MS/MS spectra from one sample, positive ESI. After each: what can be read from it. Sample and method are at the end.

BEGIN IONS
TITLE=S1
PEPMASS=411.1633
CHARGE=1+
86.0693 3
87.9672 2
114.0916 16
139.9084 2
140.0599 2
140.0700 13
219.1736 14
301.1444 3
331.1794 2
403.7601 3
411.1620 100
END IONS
Ion formula C18H28NaO9+; adduct and structure open. Another ion of the same compound would help confirm this. Retention 71 s.

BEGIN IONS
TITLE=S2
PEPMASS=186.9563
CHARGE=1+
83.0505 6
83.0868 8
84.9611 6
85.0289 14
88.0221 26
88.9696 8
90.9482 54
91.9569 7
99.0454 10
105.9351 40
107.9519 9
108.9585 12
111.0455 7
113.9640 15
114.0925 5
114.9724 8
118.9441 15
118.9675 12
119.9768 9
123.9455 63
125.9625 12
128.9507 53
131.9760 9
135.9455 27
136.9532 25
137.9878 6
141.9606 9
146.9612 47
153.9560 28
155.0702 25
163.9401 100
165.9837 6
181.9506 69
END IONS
Reads as inorganic or metal-containing ion. (p = 0.80). Retention 75 s.

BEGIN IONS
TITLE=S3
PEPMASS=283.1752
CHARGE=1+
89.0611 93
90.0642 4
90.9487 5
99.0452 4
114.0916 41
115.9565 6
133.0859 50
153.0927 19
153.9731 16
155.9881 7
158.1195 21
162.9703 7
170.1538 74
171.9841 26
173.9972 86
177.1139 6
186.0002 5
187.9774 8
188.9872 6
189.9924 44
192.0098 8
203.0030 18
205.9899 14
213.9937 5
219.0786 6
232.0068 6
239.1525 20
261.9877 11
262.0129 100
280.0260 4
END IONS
Ion formula C12H27O7+; adduct and structure open. Much of the strong signal is not assigned to this ion. Retention 72 s.

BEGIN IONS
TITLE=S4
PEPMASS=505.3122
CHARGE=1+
114.0915 43 C6H12NO+
155.0702 22
158.1174 100 C8H16NO2+
159.1231 10
173.0833 11
261.1331 15 C12H21O6+
505.3105 35 C24H45N2O9+ (precursor)
END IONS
Best ion formula, uncertain: C24H45N2O9+. (p = 0.50). Retention 69 s.

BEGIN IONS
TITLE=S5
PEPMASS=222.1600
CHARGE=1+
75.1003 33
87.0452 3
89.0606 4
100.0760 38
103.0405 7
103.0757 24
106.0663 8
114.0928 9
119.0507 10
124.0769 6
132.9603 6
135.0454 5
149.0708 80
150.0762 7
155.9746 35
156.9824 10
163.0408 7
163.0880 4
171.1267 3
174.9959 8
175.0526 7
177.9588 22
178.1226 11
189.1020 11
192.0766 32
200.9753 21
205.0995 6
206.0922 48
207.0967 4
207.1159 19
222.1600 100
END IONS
C12H20N3O+; most likely C12H19N3O as [M+H]+. No structure assigned. Retention 74 s.

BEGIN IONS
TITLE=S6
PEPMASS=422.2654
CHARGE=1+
114.0916 41 C6H12NO+
158.1174 60 C8H16NO2+
178.0860 100 C10H12NO2+
179.0919 11
230.0928 4 C12H12N3O2+
245.1891 10
422.2655 18 C22H36N3O5+ (precursor)
END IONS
Best ion formula, uncertain: C22H36N3O5+. (p = 0.62). Retention 76 s.

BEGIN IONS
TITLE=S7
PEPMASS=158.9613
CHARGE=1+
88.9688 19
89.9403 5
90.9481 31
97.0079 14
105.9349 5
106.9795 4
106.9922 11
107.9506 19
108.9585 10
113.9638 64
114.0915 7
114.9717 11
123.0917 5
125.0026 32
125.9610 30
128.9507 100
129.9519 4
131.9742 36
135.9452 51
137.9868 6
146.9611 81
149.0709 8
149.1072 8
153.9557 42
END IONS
Reads as inorganic or metal-containing ion. (p = 0.80). Retention 74 s.

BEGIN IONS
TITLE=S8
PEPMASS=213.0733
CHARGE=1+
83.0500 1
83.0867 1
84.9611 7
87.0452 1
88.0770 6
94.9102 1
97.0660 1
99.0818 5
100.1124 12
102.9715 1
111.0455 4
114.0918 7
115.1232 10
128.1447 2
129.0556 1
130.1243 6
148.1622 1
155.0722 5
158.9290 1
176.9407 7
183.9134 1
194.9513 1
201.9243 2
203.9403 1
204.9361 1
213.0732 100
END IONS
Best ion formula, uncertain: C8H14NaO5+. This scan alone may not settle the call. Retention 73 s.

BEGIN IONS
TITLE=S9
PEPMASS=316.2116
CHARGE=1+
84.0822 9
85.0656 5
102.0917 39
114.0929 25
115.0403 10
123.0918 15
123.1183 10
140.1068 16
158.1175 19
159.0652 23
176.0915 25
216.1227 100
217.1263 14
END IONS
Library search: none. Tentative formulas, best first: C16H30NO5+ 0.63. Top candidate: [M+H]+ of C16H29NO5. If C16H30NO5+: peaks explained: 216.1227 C10H18NO4+, 176.0915 C7H14NO4+, 159.0652 C7H11O4+, 158.1175 C8H16NO2+, 140.1068 C8H14NO+, 123.1183 C9H15+, 115.0403 C5H7O3+, 114.0929 C6H12NO+, 102.0917 C5H12NO+, 85.0656 C5H9O+, 84.0822 C5H10N+. Retention 72 s.

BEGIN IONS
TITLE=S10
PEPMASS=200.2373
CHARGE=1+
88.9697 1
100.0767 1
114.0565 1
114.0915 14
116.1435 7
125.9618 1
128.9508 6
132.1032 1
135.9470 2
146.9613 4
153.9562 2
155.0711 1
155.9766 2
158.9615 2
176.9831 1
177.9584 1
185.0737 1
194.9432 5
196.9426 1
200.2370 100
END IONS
Best ion formula, uncertain: C13H30N+. This scan alone may not settle the call. Retention 74 s.

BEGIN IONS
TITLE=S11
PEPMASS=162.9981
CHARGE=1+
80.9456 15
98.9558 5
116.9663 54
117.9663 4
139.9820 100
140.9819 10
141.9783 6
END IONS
Reads as inorganic or metal-containing ion. (p = 0.80). Retention 71 s.

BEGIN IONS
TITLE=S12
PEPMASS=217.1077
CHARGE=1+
83.0496 14 C5H7O+
89.0602 8 C4H9O2+
101.0600 15 C5H9O2+
111.0443 52 C6H7O2+
112.0490 5
114.0915 37
127.0770 5 C7H11O2+
129.0546 20 C6H9O3+
155.0701 100
156.0757 13
162.1509 7
173.0807 76
174.0840 8
194.9433 43
195.9431 6
199.0965 9 C10H15O4+
201.0659 5
212.9538 5
217.1066 87 C10H17O5+ (precursor)
END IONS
Best ion formula, uncertain: C10H17O5+. (p = 0.86). Retention 76 s.

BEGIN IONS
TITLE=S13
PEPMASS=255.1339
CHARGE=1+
89.0602 18 C4H9O2+
107.0705 18 C4H11O3+
121.0761 5 C7H9N2+
149.0709 100 C8H9N2O+
150.0745 10
167.0813 4 C8H11N2O2+
193.0970 33 C10H13N2O2+
194.1004 5
END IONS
[M+H]+ of C12H18N2O4; a weak lead is Cc1ccc(NC(=O)OCCOCCO)cc1N or something close to it. (p = 0.51). Retention 74 s.
Structure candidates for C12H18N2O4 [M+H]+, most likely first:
Cc1ccc(NC(=O)OCCOCCO)cc1N 39%
Cc1ccc(N)cc1NC(=O)OCCOCCO 21%
Cc1c(N)cccc1NC(=O)OCCOCCO 15%
other 25%

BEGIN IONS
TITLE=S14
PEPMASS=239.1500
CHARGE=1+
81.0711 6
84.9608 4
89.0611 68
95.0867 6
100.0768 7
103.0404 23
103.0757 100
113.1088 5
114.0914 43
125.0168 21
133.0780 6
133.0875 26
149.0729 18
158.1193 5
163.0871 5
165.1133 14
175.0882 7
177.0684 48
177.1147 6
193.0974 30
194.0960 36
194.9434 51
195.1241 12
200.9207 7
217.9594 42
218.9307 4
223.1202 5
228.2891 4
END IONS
[M+H]+ of C10H22O6; best candidate, uncertain: pentaethylene glycol, OCCOCCOCCOCCOCCO. Retention 72 s.

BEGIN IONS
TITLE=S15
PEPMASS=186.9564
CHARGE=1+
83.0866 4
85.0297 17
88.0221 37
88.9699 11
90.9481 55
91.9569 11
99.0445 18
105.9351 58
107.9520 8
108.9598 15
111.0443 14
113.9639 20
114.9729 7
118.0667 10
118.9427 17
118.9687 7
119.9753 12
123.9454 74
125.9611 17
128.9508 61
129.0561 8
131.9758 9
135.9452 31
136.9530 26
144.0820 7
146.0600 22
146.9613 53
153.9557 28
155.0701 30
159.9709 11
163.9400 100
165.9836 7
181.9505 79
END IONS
Reads as inorganic or metal-containing ion. (p = 0.80). Retention 69 s.

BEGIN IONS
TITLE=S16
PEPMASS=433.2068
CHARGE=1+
83.0497 7 C5H7O+
111.0443 15 C6H7O2+
127.0754 5 C7H11O2+
129.0546 4 C6H9O3+
155.0701 100
156.0735 11
173.0807 23
217.1068 16 C10H17O5+
389.1801 8 C18H29O9+
433.2062 33 C20H33O10+ (precursor)
END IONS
[M+H]+ of C20H32O10; best candidate, uncertain: 1,4,7,14,17,20-hexaoxacyclohexacosane-8,13,21,26-tetrone, O=C1CCCCC(=O)OCCOCCOC(=O)CCCCC(=O)OCCOCCO1. (p = 0.67). Retention 73 s.
Structure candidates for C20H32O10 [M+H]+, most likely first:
1,4,7,14,17,20-hexaoxacyclohexacosane-8,13,21,26-tetrone, O=C1CCCCC(=O)OCCOCCOC(=O)CCCCC(=O)OCCOCCO1 67%
other 33%

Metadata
Source: Homo sapiens
Instrument: Q Exactive
Study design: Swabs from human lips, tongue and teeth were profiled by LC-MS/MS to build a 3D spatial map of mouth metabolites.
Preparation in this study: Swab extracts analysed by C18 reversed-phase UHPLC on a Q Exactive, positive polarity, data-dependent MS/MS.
Method: C18 RP-UHPLC, Q Exactive, positive mode
Material: mouth swab
Study: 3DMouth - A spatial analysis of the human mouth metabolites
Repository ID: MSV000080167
